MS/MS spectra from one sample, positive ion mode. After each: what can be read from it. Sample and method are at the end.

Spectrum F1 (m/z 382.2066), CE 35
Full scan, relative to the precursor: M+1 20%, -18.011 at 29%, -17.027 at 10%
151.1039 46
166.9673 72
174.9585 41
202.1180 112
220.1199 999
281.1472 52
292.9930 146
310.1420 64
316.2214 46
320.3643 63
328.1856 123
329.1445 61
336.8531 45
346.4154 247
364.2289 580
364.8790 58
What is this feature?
Composition C16H32NO9+; not identified further. This scan alone may not settle the call. Retention time: 31.2 min.

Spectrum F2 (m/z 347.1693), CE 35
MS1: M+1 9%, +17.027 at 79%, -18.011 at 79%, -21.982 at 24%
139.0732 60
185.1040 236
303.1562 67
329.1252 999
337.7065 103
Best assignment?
Best ion formula, uncertain: C16H27O8+. May be an in-source fragment. Some main peaks are unassigned, so the spectrum may be mixed. Retention time: 31.2 min.

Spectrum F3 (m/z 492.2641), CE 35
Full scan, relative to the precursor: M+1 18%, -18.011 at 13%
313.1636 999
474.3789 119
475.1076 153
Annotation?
Formula candidates: C23H44NO6P2+ 0.10. Retention time: 31.5 min.

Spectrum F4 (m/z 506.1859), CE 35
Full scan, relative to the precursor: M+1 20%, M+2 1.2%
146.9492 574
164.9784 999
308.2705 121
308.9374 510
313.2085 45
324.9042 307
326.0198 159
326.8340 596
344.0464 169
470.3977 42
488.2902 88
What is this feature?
Composition C21H32NO13+; not identified further. This scan alone may not settle the call. Some main peaks are unassigned, so the spectrum may be mixed. Retention time: 31.3 min.

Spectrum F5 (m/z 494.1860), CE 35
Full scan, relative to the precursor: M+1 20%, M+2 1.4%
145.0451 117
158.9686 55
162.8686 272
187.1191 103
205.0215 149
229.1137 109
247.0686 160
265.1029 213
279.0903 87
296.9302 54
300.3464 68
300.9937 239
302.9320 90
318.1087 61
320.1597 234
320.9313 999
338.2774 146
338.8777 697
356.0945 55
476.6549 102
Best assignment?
Composition C20H32NO13+; not identified further. This scan alone may not settle the call. Some main peaks are unassigned, so the spectrum may be mixed. Retention time: 31.4 min.

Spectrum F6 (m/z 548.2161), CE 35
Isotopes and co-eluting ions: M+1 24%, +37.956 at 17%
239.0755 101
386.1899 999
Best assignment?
Formula candidates: C31H31N3NaO5+ 0.23; C24H38NO11S+ 0.10. Retention time: 31.4 min.

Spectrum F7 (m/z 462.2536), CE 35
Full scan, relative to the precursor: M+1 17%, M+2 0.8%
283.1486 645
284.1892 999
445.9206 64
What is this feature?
Formula candidates: C31H32N3O+ 0.33. Retention time: 32.0 min.

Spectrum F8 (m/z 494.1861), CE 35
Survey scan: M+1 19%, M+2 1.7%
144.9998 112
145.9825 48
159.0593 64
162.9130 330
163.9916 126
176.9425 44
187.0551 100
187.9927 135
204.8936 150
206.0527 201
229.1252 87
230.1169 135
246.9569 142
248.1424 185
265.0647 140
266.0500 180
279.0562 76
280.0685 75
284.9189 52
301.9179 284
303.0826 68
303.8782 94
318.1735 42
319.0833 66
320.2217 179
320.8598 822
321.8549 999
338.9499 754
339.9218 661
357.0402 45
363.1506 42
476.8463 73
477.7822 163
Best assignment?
Composition C20H32NO13+; not identified further. This scan alone may not settle the call. Some main peaks are unassigned, so the spectrum may be mixed. Retention time: 31.1 min.

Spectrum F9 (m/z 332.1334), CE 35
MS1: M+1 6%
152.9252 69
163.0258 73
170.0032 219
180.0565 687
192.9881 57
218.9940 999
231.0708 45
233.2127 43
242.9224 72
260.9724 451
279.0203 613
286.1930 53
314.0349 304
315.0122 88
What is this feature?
Composition C14H22NO8+; not identified further. This scan alone may not settle the call. Some main peaks are unassigned, so the spectrum may be mixed. Retention time: 31.9 min.

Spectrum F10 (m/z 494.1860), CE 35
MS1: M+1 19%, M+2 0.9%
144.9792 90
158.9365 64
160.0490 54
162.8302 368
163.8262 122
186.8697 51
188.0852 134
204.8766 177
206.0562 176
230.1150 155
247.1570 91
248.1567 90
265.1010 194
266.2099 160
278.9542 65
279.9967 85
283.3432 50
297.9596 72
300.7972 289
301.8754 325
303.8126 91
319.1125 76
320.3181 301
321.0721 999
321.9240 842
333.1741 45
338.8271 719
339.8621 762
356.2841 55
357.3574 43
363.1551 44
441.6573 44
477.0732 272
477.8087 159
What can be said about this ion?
Composition C20H32NO13+; not identified further. This scan alone may not settle the call. Some main peaks are unassigned, so the spectrum may be mixed. Retention time: 31.5 min.

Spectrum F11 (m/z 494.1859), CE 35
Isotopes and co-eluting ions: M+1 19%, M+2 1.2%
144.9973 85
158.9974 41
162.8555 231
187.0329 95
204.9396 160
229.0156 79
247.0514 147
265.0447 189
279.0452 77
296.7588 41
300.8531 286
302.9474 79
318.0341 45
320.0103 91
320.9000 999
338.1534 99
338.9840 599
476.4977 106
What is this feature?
Composition C20H32NO13+; not identified further. This scan alone may not settle the call. Some main peaks are unassigned, so the spectrum may be mixed. Retention time: 31.4 min.

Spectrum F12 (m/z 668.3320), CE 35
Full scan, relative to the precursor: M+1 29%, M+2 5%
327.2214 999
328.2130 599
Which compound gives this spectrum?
Formula candidates: C35H52NNaO8P+ 0.10. Retention time: 31.9 min.

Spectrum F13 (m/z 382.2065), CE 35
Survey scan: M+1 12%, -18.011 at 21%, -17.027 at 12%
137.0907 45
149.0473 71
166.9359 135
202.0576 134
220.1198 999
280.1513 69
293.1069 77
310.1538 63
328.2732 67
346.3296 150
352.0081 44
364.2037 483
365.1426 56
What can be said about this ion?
Composition C16H32NO9+; not identified further. This scan alone may not settle the call. Retention time: 31.2 min.

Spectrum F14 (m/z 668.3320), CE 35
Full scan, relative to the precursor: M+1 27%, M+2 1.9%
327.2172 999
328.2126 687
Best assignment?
Formula candidates: C26H54NO18+ 0.28. Retention time: 31.9 min.

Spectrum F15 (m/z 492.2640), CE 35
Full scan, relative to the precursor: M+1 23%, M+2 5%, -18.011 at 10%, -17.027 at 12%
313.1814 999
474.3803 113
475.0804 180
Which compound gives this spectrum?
Formula candidates: C23H44NO6P2+ 0.25. Retention time: 31.4 min.

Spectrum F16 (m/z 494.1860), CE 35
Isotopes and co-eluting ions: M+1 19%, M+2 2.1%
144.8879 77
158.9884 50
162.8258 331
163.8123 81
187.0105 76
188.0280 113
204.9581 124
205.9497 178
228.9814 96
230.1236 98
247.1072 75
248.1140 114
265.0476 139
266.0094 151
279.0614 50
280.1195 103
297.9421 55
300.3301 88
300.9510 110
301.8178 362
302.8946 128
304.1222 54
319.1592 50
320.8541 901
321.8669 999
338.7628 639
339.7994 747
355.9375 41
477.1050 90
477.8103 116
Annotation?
Composition C20H32NO13+; not identified further. This scan alone may not settle the call. Some main peaks are unassigned, so the spectrum may be mixed. Retention time: 31.5 min.

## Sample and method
Listed for the study as a whole: Petroselinum crispum, blank sample
MS platform: LTQ-FT (Thermo Fisher Scientific)
Sample metadata: cultivar: Paramount; treatment: greenhouse grown, 34S labeled; organism: Petroselinum crispum; tissue: shoot
Data set: LC-MS analysis of parsley
Repository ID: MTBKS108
